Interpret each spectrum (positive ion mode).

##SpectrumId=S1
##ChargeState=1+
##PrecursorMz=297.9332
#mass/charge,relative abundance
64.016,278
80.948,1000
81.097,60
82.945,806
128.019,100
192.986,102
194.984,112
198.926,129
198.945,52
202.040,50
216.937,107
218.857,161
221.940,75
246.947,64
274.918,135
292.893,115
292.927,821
Likely inorganic or metal-containing ion. It comes off at 0.7 min.

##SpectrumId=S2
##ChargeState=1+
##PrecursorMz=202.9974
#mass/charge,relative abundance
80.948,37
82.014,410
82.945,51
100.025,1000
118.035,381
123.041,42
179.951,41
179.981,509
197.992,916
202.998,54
Likely magnesium adduct ion: MgC4H7N2O4S+. It comes off at 0.7 min.

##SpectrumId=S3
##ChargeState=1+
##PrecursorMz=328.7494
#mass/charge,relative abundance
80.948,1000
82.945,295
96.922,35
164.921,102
Likely inorganic or metal-containing ion. It comes off at 0.7 min.

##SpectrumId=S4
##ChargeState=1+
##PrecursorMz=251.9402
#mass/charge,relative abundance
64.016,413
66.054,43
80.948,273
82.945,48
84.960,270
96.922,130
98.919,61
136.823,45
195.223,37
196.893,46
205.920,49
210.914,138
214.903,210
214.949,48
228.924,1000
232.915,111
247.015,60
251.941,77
Likely inorganic or metal-containing ion. It comes off at 0.7 min.

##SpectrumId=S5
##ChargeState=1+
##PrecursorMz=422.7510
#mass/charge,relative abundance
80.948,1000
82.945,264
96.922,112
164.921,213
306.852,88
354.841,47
Likely inorganic or metal-containing ion. It comes off at 0.7 min.

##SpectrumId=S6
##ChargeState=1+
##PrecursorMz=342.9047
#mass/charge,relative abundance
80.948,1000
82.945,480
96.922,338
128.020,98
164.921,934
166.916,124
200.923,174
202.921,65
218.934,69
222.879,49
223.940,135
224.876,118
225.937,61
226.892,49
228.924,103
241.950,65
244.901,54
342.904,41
Likely inorganic or metal-containing ion. It comes off at 0.7 min.

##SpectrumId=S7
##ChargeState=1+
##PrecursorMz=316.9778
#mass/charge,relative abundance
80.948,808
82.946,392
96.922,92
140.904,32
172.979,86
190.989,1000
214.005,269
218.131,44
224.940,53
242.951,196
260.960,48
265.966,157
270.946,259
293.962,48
Likely inorganic or metal-containing ion. It comes off at 0.7 min.

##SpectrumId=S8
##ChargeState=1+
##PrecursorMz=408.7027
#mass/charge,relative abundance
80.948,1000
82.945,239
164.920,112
Likely inorganic or metal-containing ion. It comes off at 0.7 min.

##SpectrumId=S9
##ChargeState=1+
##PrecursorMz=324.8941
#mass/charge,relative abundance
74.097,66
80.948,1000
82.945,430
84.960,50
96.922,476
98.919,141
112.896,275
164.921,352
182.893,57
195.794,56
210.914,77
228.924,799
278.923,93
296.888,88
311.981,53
Likely inorganic or metal-containing ion. It comes off at 0.7 min.

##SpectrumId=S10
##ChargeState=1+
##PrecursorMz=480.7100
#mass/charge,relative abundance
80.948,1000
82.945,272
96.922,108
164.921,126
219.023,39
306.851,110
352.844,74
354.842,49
Likely inorganic or metal-containing ion. It comes off at 0.7 min.

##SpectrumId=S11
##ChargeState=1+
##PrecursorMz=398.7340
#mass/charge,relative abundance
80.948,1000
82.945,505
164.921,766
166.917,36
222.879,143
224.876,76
Likely inorganic or metal-containing ion. It comes off at 0.7 min.

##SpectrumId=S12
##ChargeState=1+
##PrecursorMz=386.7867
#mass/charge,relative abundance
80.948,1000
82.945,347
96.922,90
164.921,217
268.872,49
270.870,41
Likely inorganic or metal-containing ion. It comes off at 0.7 min.

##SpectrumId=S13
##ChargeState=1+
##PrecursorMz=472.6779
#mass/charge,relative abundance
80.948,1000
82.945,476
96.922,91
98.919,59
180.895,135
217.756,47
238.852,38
Likely inorganic or metal-containing ion. It comes off at 0.7 min.

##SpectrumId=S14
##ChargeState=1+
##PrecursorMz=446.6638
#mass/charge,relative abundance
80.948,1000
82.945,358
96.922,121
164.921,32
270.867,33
Likely inorganic or metal-containing ion. It comes off at 0.7 min.

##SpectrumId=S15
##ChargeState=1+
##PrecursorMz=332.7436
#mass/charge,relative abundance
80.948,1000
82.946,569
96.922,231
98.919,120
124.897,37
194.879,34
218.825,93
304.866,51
Likely inorganic or metal-containing ion. It comes off at 0.7 min.

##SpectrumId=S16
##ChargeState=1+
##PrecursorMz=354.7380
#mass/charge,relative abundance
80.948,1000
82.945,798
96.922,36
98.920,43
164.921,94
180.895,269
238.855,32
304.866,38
Likely inorganic or metal-containing ion. It comes off at 0.7 min.

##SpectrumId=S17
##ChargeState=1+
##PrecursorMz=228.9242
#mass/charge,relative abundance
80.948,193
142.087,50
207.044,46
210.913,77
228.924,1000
Likely inorganic or metal-containing ion. It comes off at 0.7 min.

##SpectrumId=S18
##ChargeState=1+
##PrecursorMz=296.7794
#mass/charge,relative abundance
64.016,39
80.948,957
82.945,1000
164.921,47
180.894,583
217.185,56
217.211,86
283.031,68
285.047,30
Likely inorganic or metal-containing ion. It comes off at 0.8 min.

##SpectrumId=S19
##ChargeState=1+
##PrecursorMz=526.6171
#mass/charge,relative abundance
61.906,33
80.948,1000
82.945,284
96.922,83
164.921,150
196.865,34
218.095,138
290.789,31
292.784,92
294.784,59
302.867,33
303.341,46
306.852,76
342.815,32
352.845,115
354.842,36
Likely inorganic or metal-containing ion. It comes off at 0.8 min.

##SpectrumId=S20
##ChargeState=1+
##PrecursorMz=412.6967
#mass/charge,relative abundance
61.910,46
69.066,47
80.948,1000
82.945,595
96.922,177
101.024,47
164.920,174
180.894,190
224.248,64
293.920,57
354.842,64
Likely inorganic or metal-containing ion. It comes off at 0.8 min.

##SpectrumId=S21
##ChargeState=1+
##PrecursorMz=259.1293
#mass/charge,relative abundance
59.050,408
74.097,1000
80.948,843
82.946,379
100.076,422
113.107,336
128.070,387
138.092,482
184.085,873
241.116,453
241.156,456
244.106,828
Tentative composition C11H19N2O5+. This scan alone may not settle the call. It comes off at 0.8 min.
Peaks:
244.106: C10H16N2O5+•
184.085: C8H12N2O3+•
138.092: C8H12NO+
128.070: C6H10NO2+
113.107: C6H13N2+
100.076: C5H10NO+
74.097: C4H12N+
59.050: C3H7O+

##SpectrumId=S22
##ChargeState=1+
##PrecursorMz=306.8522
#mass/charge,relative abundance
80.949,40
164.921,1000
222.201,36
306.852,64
Likely inorganic or metal-containing ion. It comes off at 0.8 min.

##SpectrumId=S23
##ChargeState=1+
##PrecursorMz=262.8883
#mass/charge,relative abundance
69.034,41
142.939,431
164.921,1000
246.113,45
Likely inorganic or metal-containing ion. It comes off at 0.8 min.

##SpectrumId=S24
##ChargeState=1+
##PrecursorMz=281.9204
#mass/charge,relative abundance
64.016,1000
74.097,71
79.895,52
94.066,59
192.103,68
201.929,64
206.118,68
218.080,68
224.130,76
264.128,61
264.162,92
Low-mass fragments fit 74.097 C4H12N+. No formula scored well. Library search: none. It comes off at 0.8 min.

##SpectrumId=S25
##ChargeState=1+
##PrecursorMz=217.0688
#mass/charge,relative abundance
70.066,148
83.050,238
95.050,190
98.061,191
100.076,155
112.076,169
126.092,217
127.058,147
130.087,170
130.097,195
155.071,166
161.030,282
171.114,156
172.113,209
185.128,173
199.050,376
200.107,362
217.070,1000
Low-mass fragments fit 112.076 C6H10NO+, 98.061 C5H8NO+, 70.066 C4H8N+. No formula scored well. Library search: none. It comes off at 0.8 min.

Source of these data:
Source given for the study: environmental samples
Instrument: Q Exactive HF
Preparation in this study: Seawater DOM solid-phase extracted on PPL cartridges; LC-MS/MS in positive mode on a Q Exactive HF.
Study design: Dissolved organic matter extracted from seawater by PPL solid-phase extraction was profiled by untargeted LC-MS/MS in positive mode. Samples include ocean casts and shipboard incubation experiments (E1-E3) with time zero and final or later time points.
Material: seawater dissolved organic matter
Method: LC-MS/MS positive mode, Q Exactive HF
Setting: incubation experiment E3
Extract: PPL solid-phase extraction
Dataset: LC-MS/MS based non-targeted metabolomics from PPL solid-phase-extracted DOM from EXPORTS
